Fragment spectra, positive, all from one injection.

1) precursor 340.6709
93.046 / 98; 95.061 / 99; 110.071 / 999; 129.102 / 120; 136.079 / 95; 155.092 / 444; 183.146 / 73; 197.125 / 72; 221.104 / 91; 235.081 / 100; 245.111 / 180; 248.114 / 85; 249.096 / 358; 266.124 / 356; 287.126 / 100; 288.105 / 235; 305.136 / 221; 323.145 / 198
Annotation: Small ions: 95.061 C5H7N2+. No confident formula. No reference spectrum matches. RT 124 s.

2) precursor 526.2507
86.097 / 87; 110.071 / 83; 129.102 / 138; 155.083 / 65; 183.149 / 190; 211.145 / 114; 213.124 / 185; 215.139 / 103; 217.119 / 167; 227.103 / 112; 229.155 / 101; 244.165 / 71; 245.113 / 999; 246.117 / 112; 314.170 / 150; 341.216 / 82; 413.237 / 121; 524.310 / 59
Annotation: Small ions: 86.097 C5H12N+. No confident formula. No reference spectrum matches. RT 178 s.

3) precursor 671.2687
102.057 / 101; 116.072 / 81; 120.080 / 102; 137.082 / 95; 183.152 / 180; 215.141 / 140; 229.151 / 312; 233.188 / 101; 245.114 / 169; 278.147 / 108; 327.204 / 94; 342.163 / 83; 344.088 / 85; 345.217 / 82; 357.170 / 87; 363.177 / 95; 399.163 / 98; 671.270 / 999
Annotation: Small ions: 116.072 C5H10NO2+, 102.057 C4H8NO2+. No confident formula. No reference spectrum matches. RT 301 s.

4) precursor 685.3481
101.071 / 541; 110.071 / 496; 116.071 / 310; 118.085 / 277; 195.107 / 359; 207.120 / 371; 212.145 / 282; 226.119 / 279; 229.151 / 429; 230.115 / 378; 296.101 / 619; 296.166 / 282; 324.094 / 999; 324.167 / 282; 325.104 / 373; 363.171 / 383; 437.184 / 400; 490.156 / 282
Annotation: Small ions: 118.085 C5H12NO2+, 116.071 C5H10NO2+, 101.071 C4H9N2O+. No confident formula. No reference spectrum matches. RT 304 s.

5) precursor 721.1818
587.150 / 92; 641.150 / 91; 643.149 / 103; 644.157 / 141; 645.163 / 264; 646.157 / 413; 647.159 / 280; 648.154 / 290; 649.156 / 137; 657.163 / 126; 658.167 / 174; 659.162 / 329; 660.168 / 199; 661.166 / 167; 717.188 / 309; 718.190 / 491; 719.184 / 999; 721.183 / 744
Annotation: Losses from the precursor: C2H4O2 to 661.166, CH2O2 + H2O to 657.163. No confident formula. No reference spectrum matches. RT 327 s.

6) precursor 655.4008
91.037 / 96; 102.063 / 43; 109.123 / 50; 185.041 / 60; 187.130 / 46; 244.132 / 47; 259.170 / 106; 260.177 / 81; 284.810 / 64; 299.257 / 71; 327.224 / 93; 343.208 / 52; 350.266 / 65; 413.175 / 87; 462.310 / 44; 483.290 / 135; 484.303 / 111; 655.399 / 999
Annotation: Small ions: 91.037 C3H7O3+. No confident formula. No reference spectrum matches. RT 467 s.

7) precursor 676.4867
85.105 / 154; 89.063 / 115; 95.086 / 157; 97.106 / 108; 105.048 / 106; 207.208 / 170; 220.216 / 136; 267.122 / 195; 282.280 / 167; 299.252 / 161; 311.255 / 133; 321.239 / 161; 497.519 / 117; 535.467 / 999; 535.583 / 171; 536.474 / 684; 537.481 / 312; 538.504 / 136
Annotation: Losses from the precursor: C2H8NO4P to 535.467. Assigned ions: 321.239 C20H33O3+, 311.255 C19H35O3+, 282.280 C18H36NO+, 267.122 C14H19O5+, 207.208 C15H27+, 95.086 C7H11+. Best ion formula, uncertain: C36H71NO8P+. Likely class: Glycerophospholipids. RT 494 s.

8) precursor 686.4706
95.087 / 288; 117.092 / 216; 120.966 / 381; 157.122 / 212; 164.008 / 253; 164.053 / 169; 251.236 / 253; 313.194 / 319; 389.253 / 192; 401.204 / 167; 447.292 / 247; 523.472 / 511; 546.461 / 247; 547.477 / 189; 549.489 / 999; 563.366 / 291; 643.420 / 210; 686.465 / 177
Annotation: Best ion formula, uncertain: C35H70NNaO8P+. Likely class: Glycerophospholipids. This scan alone may not settle the call. RT 538 s.

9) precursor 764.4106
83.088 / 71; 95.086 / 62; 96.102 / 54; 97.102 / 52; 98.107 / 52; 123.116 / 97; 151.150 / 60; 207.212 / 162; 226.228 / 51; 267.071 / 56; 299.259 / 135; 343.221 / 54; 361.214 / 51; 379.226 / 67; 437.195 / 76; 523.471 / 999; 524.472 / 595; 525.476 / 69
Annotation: Small ions: 151.150 C11H19+, 97.102 C7H13+, 95.086 C7H11+. No confident formula. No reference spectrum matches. RT 560 s.

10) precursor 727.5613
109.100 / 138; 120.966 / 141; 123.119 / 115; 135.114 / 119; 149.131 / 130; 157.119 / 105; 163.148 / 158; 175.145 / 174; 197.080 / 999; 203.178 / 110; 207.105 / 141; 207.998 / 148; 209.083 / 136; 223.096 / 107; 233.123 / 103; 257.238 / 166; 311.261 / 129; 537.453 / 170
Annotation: Best ion formula, uncertain: C44H75N2O6+. RT 598 s.

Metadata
Source given for the study: environmental samples
Instrument: maXis
Preparation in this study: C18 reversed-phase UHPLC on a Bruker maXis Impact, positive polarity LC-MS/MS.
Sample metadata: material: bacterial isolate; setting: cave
Project: Cave Bacteria Metabolic Profiling
